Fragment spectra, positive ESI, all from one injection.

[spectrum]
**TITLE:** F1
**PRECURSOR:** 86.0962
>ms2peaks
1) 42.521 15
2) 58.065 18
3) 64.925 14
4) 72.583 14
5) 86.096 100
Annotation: Composition C5H12N+; not identified further. Possibly formed in the source. tR 162 s. CE 50.

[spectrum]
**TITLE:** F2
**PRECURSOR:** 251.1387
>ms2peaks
1) 59.049 100 = C3H7O+ (loss of C10H12N2O2)
2) 91.086 30 = C3H11N2O+ (loss of C10H8O2)
3) 146.060 48 = C9H8NO+ (loss of C4H11NO2)
4) 173.457 30
5) 178.732 30
6) 201.400 31
Annotation: Likely formula C13H18N2O3 ([M+H]+, ion C13H19N2O3+). Confidence 0.72. The spectrum may be mixed. tR 162 s. CE 50.

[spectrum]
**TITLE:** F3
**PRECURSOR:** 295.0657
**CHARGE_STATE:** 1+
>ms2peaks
1) 52.064 10
2) 52.526 9
3) 55.369 11
4) 56.486 10
5) 59.355 9
6) 59.806 10
7) 81.406 12
8) 90.595 10
9) 96.189 10
10) 96.316 12
11) 159.028 100 = C5H4N4NaO+ (loss of C5H4N4O)
12) 208.649 11
13) 231.276 11
Annotation: Best ion formula, uncertain: C10H8N8NaO2+. Another ion of the same compound would help confirm this. Confidence 0.87. tR 163 s. CE 50.

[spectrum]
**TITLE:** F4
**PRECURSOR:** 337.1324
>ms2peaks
1) 137.017 100 = C6H5N2S+
2) 168.059 81 = C7H10N3S+ (loss of C8H11NO3)
3) 284.731 29
4) 322.110 81 = C14H18N4O3S+•
5) 337.132 62 = precursor
Annotation: Best ion formula, uncertain: C15H21N4O3S+. Confidence 0.69. tR 163 s. CE 50.

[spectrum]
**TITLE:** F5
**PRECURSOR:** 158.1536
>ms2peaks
1) 58.065 71 = C3H8N+ (loss of C6H12O)
2) 102.092 17 = C5H12NO+ (loss of C4H8)
3) 122.053 17
4) 158.154 100 = precursor
Annotation: Likely formula C9H19NO ([M+H]+, ion C9H20NO+). Confidence 0.72. tR 163 s. CE 50.
Structure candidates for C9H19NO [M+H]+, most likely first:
- 2,2,6,6-Tetramethyl-4-piperidinol, CC1(C)CC(O)CC(C)(C)N1 28%
- none of these 72%

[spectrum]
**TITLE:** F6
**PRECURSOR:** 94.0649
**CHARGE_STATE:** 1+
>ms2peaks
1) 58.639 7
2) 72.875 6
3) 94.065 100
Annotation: Composition C6H8N+; not identified further. A better scan would help confirm this. tR 163 s. CE 50.

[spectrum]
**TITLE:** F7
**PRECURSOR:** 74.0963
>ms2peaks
1) 46.065 13 = C2H8N+ (loss of C2H4)
2) 56.049 1
3) 57.070 2 = C4H9+ (loss of NH3)
4) 59.256 1
5) 66.669 1
6) 74.096 100 = precursor
Annotation: Composition C4H12N+; not identified further. Class: Organonitrogen compounds. Possibly formed in the source. Confidence 1.00. tR 164 s. CE 50.

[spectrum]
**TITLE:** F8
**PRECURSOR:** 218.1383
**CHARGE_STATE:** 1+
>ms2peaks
1) 50.637 4
2) 52.150 5
3) 60.081 10 = C3H10N+ (loss of C7H10O4)
4) 72.380 4
5) 85.028 100 = C4H5O2+ (loss of C6H15NO2)
6) 101.483 4
7) 136.701 4
8) 163.293 5
9) 172.392 4
10) 218.139 9 = precursor
Annotation: Composition C10H20NO4+; not identified further. Confidence 1.00. tR 164 s. CE 50.

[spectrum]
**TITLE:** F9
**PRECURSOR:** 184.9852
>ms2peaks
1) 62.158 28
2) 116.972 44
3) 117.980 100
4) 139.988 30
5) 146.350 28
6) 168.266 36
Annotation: Likely inorganic or metal-containing ion. A better scan would help confirm this. Confidence 0.78. tR 164 s. CE 50.

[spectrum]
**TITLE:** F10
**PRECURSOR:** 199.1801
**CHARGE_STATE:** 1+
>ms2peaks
1) 74.097 100 = C4H12N+ (loss of C7H11NO)
2) 100.076 28 = C5H10NO+ (loss of C6H13N)
3) 127.976 25
4) 166.014 25
Annotation: Likely formula C11H22N2O ([M+H]+, ion C11H23N2O+). Class: Organic carbonic acids and derivatives. Confidence 0.82. tR 164 s. CE 50.
Structure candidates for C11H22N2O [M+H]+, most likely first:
- 3-cyclohexyl-1,1-diethylurea, CCN(CC)C(=O)NC1CCCCC1 28%
- none of these 72%

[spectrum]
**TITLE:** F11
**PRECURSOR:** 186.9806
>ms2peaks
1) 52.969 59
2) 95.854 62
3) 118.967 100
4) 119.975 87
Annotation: Likely inorganic or metal-containing ion. Confidence 0.65. tR 164 s. CE 50.

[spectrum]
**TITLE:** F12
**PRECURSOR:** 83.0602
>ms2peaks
1) 41.972 2
2) 42.034 100 = C2H4N+ (loss of C2H3N)
3) 47.440 3
4) 61.387 2
5) 62.222 2
6) 83.060 14 = precursor
Annotation: Composition C4H7N2+; not identified further. A better scan would help confirm this. Confidence 0.98. tR 165 s. CE 50.

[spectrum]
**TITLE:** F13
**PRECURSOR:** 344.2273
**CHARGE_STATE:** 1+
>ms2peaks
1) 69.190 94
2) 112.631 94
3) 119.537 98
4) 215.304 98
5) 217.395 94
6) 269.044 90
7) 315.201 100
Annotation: Best ion formula, uncertain: C14H34NO8+. A better scan would help confirm this. Much of the strong signal is not assigned to this ion. tR 165 s. CE 50.

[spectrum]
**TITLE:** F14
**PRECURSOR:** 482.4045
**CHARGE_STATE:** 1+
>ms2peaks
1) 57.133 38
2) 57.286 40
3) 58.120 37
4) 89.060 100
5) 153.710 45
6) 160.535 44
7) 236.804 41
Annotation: Best ion formula, uncertain: C25H56NO7+. A better scan would help confirm this. Much of the strong signal is not assigned to this ion. tR 165 s. CE 50.

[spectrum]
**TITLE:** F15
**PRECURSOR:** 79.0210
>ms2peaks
1) 42.034 4
2) 61.011 9 = C2H5S+ (loss of H2O)
3) 62.018 2
4) 62.990 1 = CH3OS+ (loss of CH4)
5) 63.998 18
6) 79.021 100 = precursor
Annotation: [M+H]+ of C2H6OS, probably Dimethyl sulfoxide, C[S+](C)[O-]. Confidence 0.89. tR 166 s. CE 50.
Structure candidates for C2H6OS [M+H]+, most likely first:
- Dimethyl sulfoxide, C[S+](C)[O-] 89%
- none of these 11%

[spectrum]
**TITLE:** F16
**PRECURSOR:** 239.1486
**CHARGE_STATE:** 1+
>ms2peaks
1) 71.185 17
2) 89.060 100 = C4H9O2+ (loss of C6H14O4)
3) 94.808 20
4) 236.768 17
Annotation: Composition C10H23O6+; not identified further. A better scan would help confirm this. Confidence 0.96. tR 166 s. CE 50.
Structure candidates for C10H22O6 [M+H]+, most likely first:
- pentaethylene glycol, OCCOCCOCCOCCOCCO 43%
- none of these 57%

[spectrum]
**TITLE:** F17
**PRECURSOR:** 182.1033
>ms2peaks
1) 46.065 87 = C2H8N+ (loss of C5H4N4O)
2) 47.274 45
3) 56.540 46
4) 61.840 39
5) 137.046 100 = C5H5N4O+ (loss of C2H7N)
Annotation: Likely formula C7H11N5O ([M+H]+, ion C7H12N5O+). Confidence 0.90. tR 166 s. CE 50.

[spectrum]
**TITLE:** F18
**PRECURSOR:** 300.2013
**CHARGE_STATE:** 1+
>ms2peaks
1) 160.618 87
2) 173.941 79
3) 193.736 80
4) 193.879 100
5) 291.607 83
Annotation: Composition C12H30NO7+; not identified further. A better scan would help confirm this. Much of the strong signal is not assigned to this ion. tR 166 s. CE 50.

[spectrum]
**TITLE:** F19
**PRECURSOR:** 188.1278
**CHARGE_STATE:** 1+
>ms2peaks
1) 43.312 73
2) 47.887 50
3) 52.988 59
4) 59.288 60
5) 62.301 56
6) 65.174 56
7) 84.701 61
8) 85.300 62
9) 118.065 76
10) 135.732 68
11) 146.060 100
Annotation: Composition C9H18NO3+; not identified further. A better scan would help confirm this. Much of the strong signal is not assigned to this ion. tR 166 s. CE 50.

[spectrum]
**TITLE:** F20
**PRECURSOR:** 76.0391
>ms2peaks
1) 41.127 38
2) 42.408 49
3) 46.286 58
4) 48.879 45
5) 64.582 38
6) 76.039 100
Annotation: Best ion formula, uncertain: C2H6NO2+. A better scan would help confirm this. Much of the strong signal is not assigned to this ion. tR 167 s. CE 50.

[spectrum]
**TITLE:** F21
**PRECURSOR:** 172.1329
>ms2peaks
1) 42.629 26
2) 49.832 28
3) 66.227 27
4) 67.054 100 = C5H7+ (loss of C4H11NO2)
5) 80.250 26
6) 86.209 30
7) 109.101 92 = C8H13+ (loss of CH5NO2)
8) 121.954 30
Annotation: Composition C9H18NO2+; not identified further. Confidence 0.99. tR 167 s. CE 50.

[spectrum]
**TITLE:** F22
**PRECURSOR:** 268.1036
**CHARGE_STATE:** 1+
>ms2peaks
1) 63.968 14
2) 65.077 16
3) 134.976 16
4) 136.062 100 = C5H6N5+ (loss of C5H8O4)
5) 147.883 20
Annotation: Best ion formula, uncertain: C10H14N5O4+. Confidence 0.89. tR 167 s. CE 50.
Structure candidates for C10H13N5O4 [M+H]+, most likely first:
- 2-(hydroxymethyl)-5-(2-imino-1H-purin-9-yl)oxolane-3,4-diol, N=c1nc2c(c[nH]1)ncn2C1OC(CO)C(O)C1O 14%
- Adenosine, Nc1ncnc2c1ncn2C1OC(CO)C(O)C1O 6%
- 2-(6-aminopurin-9-yl)oxane-3,4,5-triol, Nc1ncnc2c1ncn2C1OCC(O)C(O)C1O 4%
- none of these 76%

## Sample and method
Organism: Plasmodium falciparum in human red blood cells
Mass spectrometer: Thermo Orbitrap Exploris 240
Treatment: vehicle (DMSO)
Health: infected
Material: red blood cells
Time: 8 h
Strain: PfD7-GFP
Sample: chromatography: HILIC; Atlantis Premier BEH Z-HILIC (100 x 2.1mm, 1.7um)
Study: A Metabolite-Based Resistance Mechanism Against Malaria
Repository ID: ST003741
